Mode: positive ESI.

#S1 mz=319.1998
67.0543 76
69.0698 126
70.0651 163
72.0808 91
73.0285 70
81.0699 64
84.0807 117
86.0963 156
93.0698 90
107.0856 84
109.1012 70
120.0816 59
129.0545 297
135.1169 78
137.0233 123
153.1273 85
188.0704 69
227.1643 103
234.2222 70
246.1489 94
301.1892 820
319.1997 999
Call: Mass differences fit H2O to 301.1892. Tentative composition C16H28N2NaO3+. Retention 5.9 min.

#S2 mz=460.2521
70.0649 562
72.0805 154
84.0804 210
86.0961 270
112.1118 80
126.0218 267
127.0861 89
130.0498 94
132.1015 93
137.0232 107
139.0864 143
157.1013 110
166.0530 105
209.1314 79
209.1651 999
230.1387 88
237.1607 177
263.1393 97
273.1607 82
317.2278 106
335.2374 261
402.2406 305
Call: Fragments with one fitting formula: 86.0961 C5H12N+, 84.0804 C5H10N+, 70.0649 C4H8N+. Possible markers: 86.0961 (leucine or isoleucine immonium), 84.0804 (lysine or pipecolate immonium), 70.0649 (proline immonium). Formula: undetermined. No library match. Retention 6.2 min.

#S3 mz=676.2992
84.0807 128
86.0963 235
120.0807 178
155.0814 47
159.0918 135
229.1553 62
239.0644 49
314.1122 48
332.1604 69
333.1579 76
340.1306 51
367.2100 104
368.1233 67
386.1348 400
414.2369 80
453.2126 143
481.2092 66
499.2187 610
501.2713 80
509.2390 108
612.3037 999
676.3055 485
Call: Fragments with one fitting formula: 159.0918 C10H11N2+, 120.0807 C8H10N+, 86.0963 C5H12N+. Possible markers: 120.0807 (phenylalanine immonium), 86.0963 (leucine or isoleucine immonium). Formula: undetermined. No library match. Retention 5.8 min.

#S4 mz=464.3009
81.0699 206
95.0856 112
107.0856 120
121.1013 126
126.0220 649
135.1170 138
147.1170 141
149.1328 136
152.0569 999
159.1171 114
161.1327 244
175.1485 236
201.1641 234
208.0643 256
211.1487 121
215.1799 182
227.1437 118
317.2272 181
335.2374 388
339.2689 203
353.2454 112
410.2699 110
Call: Mass differences fit 3 H2O to 410.2699. Likely formula C26H41NO6 ([M+H]+, ion C26H42NO6+). Likely class: Steroids and steroid derivatives. This scan alone may not settle the call. Retention 6.1 min.
Candidates for C26H41NO6 [M+H]+, with the chance of each: 0.44 7-oxo-glycodeoxycholate, CC(CCC(=O)NCC(=O)O)C1CCC2C3C(=O)CC4CC(O)CCC4(C)C3CC(O)C12C; 0.56 something else

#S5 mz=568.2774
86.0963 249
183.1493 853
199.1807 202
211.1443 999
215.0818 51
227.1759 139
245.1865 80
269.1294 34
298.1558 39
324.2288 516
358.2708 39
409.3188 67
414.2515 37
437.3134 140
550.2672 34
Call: Likely formula C29H37N5O7 ([M+H]+, ion C29H38N5O7+). Retention 6.3 min.

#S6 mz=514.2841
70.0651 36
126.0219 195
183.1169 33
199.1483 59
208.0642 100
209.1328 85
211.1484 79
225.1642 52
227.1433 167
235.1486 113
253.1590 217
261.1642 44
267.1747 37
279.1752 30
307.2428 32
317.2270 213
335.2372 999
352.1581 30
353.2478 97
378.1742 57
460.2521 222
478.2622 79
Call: Mass differences fit 3 H2O to 460.2521. Tentatively 7-oxo-taurodeoxycholate, CC(CCC(=O)NCCS(=O)(=O)O)C1CCC2C3C(=O)CC4CC(O)CCC4(C)C3CC(O)C12C (C26H43NO7S, [M+H]+). Retention 5.9 min.
Candidates for C26H43NO7S [M+H]+, with the chance of each: 0.53 7-oxo-taurodeoxycholate, CC(CCC(=O)NCCS(=O)(=O)O)C1CCC2C3C(=O)CC4CC(O)CCC4(C)C3CC(O)C12C; 0.47 something else

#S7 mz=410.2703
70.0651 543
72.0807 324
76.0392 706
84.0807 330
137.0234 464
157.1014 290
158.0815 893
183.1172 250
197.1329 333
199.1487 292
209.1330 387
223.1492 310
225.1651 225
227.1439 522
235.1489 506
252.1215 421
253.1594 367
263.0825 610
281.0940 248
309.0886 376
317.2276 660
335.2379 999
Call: Mass differences fit C2H5NO2 to 335.2379. Fragments with one fitting formula: 158.0815 C7H12NO3+, 76.0392 C2H6NO2+, 70.0651 C4H8N+. Possible markers: 70.0651 (proline immonium). Ranked ion formulas (unconfirmed): C26H36NO3+ (score 0.73, explains 85%). Top candidate: [M+H]+ of C26H35NO3. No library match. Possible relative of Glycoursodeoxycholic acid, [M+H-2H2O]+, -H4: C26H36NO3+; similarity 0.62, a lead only. Retention 6.3 min.

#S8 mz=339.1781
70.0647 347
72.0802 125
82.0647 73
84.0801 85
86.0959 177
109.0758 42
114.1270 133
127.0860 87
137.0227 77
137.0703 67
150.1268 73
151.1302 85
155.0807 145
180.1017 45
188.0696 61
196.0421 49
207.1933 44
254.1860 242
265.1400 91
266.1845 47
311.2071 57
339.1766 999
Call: Fragments with one fitting formula: 86.0959 C5H12N+, 72.0802 C4H10N+, 70.0647 C4H8N+. Possible markers: 86.0959 (leucine or isoleucine immonium), 70.0647 (proline immonium). Ranked ion formulas (unconfirmed): C14H23N6O4+ (score 0.12, explains 79%). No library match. Retention 5.8 min.

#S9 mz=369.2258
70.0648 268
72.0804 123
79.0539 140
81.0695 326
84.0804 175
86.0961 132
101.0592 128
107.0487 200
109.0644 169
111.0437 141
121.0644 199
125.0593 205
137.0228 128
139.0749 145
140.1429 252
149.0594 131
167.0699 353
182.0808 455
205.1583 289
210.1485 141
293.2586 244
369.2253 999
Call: Fragments with one fitting formula: 140.1429 C9H18N+, 81.0695 C6H9+, 70.0648 C4H8N+. Possible markers: 70.0648 (proline immonium). Formula: undetermined. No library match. Retention 5.9 min.

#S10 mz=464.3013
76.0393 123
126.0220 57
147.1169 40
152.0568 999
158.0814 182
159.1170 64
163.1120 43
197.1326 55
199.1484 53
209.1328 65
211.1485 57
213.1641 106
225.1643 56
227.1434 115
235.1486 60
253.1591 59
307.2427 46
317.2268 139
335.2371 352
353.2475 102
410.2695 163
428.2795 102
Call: Mass differences fit 2 H2O to 428.2795, 3 H2O to 410.2695. Tentative composition C26H42NO6+. This ion alone may not settle the call. Retention 6.3 min.

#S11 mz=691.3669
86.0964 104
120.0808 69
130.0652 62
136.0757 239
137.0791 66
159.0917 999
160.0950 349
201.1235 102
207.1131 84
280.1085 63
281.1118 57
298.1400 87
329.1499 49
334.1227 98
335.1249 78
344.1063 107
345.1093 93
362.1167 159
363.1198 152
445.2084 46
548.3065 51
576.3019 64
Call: Likely formula C33H50N6O10 ([M+H]+, ion C33H51N6O10+). Likely class: Polypeptides. This scan alone may not settle the call. Retention 6.1 min.

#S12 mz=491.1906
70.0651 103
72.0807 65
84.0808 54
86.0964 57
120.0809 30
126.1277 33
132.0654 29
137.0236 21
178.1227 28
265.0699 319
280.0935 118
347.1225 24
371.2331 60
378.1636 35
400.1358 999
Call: Fragments with one fitting formula: 86.0964 C5H12N+, 72.0807 C4H10N+, 70.0651 C4H8N+. Formula: undetermined. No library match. Retention 6.4 min.

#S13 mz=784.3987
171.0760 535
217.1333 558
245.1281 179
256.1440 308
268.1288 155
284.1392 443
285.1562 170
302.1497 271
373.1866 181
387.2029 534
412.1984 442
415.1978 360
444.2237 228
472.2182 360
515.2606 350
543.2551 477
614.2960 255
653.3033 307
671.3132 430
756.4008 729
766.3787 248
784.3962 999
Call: Mass differences fit CO to 756.4008. Fragments with one fitting formula: 171.0760 C7H11N2O3+. Formula: undetermined. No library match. Retention 6.2 min.

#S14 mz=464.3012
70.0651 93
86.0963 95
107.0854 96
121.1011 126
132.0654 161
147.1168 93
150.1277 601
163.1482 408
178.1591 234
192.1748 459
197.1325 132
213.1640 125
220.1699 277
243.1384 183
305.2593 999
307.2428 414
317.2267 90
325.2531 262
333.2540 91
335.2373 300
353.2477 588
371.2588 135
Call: Fragments with one fitting formula: 163.1482 C12H19+, 150.1277 C10H16N+, 132.0654 C5H10NO3+. Formula: undetermined. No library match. Retention 5.7 min.

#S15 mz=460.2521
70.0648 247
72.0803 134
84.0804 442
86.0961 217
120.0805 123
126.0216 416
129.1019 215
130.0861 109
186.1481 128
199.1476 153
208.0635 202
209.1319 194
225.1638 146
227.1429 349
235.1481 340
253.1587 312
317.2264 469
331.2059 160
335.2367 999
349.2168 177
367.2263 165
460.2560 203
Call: Tentative composition C26H38NO4S+. Possibly formed in the source. Retention 6.1 min.

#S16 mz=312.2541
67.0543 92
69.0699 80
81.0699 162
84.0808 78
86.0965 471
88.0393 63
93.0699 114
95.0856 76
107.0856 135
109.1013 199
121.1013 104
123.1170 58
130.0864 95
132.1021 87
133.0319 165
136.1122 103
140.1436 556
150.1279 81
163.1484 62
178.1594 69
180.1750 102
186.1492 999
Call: Likely formula C18H33NO3 ([M+H]+, ion C18H34NO3+). Retention 6.1 min.

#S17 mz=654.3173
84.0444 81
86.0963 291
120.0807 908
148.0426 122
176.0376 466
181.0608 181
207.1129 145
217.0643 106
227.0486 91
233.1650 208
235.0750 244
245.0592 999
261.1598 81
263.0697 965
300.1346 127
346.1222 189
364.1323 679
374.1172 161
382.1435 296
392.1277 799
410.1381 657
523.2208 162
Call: Tentative composition C33H44N5O9+. This scan alone may not settle the call. Retention 5.8 min.

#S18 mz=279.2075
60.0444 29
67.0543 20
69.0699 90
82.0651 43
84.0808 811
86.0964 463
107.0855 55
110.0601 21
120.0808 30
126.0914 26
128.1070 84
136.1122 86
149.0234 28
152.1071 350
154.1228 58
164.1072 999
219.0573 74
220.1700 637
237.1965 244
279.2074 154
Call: Mass differences fit C2H2O to 237.1965. Likely formula C16H26N2O2 ([M+H]+, ion C16H27N2O2+). Retention 5.9 min.

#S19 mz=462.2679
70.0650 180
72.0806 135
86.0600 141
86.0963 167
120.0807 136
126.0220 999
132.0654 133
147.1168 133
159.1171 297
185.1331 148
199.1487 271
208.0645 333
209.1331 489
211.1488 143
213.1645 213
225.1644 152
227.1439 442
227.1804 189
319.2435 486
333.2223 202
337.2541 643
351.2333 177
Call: Tentative composition C26H40NO4S+. Retention 6.3 min.

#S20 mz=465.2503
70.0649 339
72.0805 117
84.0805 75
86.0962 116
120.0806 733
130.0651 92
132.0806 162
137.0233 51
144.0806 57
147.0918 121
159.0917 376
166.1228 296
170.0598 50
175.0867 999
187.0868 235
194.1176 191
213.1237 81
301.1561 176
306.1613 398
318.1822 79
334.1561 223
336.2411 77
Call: [M+H]+ of C26H32N4O4; a weak lead is CCC(C)C(NC(=O)C(Cc1c[nH]c2ccccc12)NC(=O)C(N)Cc1ccccc1)C(=O)O or something close to it. Retention 6.0 min.
Candidates for C26H32N4O4 [M+H]+, with the chance of each: 0.07 CCC(C)C(NC(=O)C(Cc1c[nH]c2ccccc12)NC(=O)C(N)Cc1ccccc1)C(=O)O; 0.04 CC(C)CC(NC(=O)C(Cc1c[nH]c2ccccc12)NC(=O)C(N)Cc1ccccc1)C(=O)O; 0.89 something else

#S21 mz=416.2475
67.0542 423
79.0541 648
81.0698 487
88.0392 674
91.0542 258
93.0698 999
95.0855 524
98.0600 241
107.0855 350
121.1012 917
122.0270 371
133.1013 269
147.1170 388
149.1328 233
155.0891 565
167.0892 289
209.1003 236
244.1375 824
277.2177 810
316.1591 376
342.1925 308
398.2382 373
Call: Likely formula C21H37NO5S ([M+H]+, ion C21H38NO5S+). Retention 6.2 min.
Candidates for C21H37NO5S [M+H]+, with the chance of each: 0.10 CCCCCC(O)C(C=C=CCCCCCCCC(=O)O)SCC(N)C(=O)O (in silico); 0.90 something else

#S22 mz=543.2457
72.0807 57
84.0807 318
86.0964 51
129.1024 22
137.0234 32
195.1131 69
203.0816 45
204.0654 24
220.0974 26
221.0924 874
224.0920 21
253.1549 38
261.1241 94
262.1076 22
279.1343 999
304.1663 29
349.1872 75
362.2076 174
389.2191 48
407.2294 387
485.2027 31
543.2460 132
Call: Likely formula C27H34N4O8 ([M+H]+, ion C27H35N4O8+). Retention 5.8 min.

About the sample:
Organism or sample type: Burkholderia
Acquired on: Orbitrap ID-X
Study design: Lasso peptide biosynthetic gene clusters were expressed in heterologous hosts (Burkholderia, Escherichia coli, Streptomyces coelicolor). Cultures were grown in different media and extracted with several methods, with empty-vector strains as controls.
Sample metadata: method: Orbitrap ID-X LC-MS/MS; medium: 2S4G; extract: butanol
Study: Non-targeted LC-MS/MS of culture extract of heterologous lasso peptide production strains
